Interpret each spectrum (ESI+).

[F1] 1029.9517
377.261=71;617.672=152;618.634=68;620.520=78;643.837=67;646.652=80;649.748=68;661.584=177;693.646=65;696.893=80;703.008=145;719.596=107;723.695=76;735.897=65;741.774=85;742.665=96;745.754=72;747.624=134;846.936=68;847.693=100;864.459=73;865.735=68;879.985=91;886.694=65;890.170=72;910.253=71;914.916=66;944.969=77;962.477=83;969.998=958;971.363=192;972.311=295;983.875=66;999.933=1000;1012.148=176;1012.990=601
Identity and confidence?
Ion formula probably C65H125N2O6+. This ion alone may not settle the call. Retention 29.7 min.

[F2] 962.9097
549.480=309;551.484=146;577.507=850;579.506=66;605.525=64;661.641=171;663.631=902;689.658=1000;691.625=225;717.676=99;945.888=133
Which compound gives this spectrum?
Ion formula C61H120NO6+; adduct and structure open. A better scan would help confirm this. Retention 29.8 min.

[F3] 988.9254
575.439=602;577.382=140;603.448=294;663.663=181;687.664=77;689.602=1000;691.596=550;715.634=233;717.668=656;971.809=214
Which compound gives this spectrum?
Ion formula probably C63H122NO6+. Retention 29.9 min.

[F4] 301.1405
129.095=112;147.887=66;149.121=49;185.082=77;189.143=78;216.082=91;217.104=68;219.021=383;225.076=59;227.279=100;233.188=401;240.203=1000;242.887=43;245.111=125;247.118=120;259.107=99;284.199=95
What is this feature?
Ion formula probably C16H22NaO4+. A better scan would help confirm this. Retention 29.9 min.

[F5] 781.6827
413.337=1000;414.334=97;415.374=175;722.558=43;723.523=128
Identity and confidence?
Ion formula probably C53H90NaO2+. This ion alone may not settle the call. Retention 30.0 min.

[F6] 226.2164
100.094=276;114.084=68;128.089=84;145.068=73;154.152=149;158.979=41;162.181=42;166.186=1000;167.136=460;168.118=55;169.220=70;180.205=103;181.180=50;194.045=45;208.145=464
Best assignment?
Ion formula probably C14H28NO+. A better scan would help confirm this. Some main peaks are unassigned, so the spectrum may be mixed. Retention 30.1 min.

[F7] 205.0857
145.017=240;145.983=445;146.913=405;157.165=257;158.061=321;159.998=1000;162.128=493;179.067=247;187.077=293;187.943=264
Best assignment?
Ion formula probably C12H13O3+. A better scan would help confirm this. Retention 30.3 min.

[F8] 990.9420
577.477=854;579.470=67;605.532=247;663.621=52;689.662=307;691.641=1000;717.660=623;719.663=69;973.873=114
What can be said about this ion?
Ion formula probably C63H124NO6+. Retention 30.3 min.

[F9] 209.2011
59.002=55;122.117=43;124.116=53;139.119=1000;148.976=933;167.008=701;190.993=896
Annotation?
Ion formula C13H25N2+; adduct and structure open. A better scan would help confirm this. Some main peaks are unassigned, so the spectrum may be mixed. Retention 30.3 min.

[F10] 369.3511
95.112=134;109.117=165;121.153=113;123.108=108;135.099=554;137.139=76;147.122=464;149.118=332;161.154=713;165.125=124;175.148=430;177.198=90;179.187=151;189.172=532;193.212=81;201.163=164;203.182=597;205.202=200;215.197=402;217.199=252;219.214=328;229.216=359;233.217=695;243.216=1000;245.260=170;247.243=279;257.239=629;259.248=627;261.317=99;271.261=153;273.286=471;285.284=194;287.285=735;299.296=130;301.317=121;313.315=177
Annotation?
Ion formula C27H45+; adduct and structure open. A better scan would help confirm this. Some main peaks are unassigned, so the spectrum may be mixed. Retention 30.5 min.

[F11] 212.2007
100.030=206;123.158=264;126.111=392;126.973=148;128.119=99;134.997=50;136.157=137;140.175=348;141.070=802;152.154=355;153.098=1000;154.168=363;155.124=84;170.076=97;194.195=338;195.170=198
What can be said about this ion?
Ion formula probably C13H26NO+. Some main peaks are unassigned, so the spectrum may be mixed. Retention 30.6 min.

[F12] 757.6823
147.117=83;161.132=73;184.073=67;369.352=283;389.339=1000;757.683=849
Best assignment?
A weak lead: CE 24:1, C51H90O2, [M+Na]+. Retention 30.6 min.
Peak assignments: 147.117 C11H15+; 161.132 C12H17+; 369.352 C27H45+; 389.339 C24H46NaO2+; 757.683 precursor

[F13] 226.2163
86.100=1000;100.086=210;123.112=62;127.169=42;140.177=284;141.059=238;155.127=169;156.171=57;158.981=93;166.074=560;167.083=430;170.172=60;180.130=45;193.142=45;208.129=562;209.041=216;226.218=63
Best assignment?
Ion formula probably C14H28NO+. A better scan would help confirm this. Some main peaks are unassigned, so the spectrum may be mixed. Retention 30.7 min.

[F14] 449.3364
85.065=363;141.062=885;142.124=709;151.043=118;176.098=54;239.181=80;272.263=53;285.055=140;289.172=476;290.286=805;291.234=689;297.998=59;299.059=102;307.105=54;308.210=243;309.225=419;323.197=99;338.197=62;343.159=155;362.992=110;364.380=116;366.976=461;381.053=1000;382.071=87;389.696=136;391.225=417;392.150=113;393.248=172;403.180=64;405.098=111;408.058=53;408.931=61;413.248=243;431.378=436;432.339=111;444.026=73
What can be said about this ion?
Ion formula probably C26H45N2O4+. A better scan would help confirm this. Some main peaks are unassigned, so the spectrum may be mixed. Retention 31.2 min.

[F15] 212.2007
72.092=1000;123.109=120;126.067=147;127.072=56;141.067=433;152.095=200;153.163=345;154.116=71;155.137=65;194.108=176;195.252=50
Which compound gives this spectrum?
Ion formula probably C13H26NO+. A better scan would help confirm this. Retention 31.2 min.

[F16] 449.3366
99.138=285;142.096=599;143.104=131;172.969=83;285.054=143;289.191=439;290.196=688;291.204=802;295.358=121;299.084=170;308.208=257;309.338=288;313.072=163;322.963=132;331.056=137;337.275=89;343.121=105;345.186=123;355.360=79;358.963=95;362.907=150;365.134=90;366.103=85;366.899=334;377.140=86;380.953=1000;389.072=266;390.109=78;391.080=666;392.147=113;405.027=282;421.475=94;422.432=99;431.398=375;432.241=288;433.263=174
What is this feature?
Ion formula probably C26H45N2O4+. A better scan would help confirm this. Some main peaks are unassigned, so the spectrum may be mixed. Retention 31.8 min.

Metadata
Organism: Homo sapiens
Mass spectrometer: LTQ Orbitrap Velos
Strain: Huh7 cell line
Method: positive ion mode lipidomics, LC-MS/MS
Time: 48 h post infection
Material: cultured cells (lipid extract)
Treatment: Zika virus infection
Project: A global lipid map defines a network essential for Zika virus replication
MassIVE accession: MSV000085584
